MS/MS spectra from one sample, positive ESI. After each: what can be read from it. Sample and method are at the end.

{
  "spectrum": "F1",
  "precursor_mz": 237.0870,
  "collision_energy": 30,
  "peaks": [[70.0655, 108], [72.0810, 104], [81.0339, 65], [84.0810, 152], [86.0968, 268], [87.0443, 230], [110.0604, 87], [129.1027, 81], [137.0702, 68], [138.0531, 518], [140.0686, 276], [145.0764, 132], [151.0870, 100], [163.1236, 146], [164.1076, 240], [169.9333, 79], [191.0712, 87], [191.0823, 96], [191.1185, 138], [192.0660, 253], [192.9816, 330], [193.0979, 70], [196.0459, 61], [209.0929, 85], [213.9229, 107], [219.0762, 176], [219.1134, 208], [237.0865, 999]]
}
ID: Best ion formula, uncertain: C11H13N2O4+. A better scan would help confirm this.

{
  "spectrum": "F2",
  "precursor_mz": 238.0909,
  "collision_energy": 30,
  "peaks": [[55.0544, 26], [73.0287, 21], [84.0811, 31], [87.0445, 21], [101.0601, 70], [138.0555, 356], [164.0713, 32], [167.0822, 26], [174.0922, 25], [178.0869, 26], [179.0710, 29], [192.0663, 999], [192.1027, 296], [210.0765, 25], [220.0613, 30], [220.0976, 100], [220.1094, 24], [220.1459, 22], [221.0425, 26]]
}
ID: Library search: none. No formula scored well. Small ions: 138.0555 C7H8NO2+, 101.0601 C5H9O2+.

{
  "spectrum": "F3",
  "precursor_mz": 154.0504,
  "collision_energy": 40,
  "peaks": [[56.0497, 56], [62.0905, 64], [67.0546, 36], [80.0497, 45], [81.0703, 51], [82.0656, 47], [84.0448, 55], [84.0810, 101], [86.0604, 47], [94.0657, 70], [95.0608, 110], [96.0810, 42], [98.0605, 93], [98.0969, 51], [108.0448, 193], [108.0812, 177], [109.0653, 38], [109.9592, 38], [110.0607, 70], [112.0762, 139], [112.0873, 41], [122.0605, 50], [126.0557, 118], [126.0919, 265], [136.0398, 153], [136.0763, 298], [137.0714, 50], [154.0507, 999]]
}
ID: Fragments: 136.0398 C7H6NO2+, 108.0448 C6H6NO+. C7H8NO3+; most likely C7H7NO3 as [M+H]+. No structure assigned.

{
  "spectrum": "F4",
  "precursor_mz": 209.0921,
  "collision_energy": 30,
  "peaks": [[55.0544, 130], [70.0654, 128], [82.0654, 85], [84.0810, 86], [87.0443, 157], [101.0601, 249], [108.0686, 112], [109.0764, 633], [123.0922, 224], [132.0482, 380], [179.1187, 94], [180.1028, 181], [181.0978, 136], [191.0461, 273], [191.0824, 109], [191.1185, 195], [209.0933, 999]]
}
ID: Best ion formula, uncertain: C10H13N2O3+. Confidence 0.74.

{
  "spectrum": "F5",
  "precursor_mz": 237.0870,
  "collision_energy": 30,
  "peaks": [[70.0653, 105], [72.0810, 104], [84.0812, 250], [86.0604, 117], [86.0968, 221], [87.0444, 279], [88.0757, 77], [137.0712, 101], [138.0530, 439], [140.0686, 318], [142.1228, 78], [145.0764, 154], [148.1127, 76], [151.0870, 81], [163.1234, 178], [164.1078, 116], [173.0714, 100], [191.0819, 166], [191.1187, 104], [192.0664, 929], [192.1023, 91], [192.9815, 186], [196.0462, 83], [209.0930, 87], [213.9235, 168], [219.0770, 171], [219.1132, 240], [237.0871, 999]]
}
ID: [M+H]+ of C11H12N2O4; a weak lead is Formylkynurenine, NC(CC(=O)c1ccccc1NC=O)C(=O)O or something close to it. A better scan would help confirm this. Confidence 0.61.
Candidates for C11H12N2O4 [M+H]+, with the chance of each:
  Formylkynurenine, NC(CC(=O)c1ccccc1NC=O)C(=O)O, p=0.17
  none of these, p=0.83

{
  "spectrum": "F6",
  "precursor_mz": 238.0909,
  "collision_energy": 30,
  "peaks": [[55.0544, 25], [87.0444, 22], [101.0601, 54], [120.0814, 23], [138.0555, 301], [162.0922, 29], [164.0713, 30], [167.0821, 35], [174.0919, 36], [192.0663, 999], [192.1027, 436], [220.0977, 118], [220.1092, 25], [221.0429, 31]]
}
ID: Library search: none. No formula scored well. Small ions: 138.0555 C7H8NO2+, 101.0601 C5H9O2+.

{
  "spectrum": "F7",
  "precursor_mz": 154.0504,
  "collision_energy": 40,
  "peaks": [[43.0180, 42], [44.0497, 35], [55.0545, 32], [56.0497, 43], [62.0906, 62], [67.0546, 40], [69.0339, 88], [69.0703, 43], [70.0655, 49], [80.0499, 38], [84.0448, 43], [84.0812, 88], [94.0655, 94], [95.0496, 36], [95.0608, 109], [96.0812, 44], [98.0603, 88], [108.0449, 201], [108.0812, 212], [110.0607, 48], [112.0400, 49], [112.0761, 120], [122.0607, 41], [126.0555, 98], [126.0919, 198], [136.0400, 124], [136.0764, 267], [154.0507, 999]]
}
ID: Main product ions: 136.0400 C7H6NO2+, 126.0555 C6H8NO2+, 108.0449 C6H6NO+, 69.0339 C4H5O+. C7H8NO3+; most likely C7H7NO3 as [M+H]+. No structure assigned.

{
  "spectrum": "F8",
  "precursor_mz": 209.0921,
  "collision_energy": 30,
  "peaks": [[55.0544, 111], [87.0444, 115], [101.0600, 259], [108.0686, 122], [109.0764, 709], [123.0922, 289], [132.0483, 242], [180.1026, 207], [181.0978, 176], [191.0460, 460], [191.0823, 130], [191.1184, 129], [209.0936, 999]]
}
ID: Fragments: 123.0922 C7H11N2+, 109.0764 C6H9N2+, 101.0600 C5H9O2+. C10H13N2O3+; most likely C10H12N2O3 as [M+H]+. No structure assigned. Confidence 0.80.

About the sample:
Mass spectrometer: Thermo Orbitrap Exploris 480
Study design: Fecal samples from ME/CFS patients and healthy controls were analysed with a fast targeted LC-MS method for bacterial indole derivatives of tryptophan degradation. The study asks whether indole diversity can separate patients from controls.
Clinical group: healthy control
Material: feces
Extract: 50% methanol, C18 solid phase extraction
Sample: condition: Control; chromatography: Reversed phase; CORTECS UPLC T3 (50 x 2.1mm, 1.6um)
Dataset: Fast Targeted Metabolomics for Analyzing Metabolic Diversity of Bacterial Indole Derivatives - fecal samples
